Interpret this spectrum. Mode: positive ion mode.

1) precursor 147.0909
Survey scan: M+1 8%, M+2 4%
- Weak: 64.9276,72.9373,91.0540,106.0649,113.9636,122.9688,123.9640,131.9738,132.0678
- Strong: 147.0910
Composition C9H11N2+; not identified further. This scan alone may not settle the call. tR 837 s. Collision energy 30.

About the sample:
Source: Homo sapiens
Treatment: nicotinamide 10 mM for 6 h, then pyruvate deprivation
Strain: RKO
Time: 72 h pyruvate deprivation
Method: positive mode, HSS T3 reversed phase
Genotype: SIRT3 knockdown (shSIRT3)
Material: colorectal cancer cells
Data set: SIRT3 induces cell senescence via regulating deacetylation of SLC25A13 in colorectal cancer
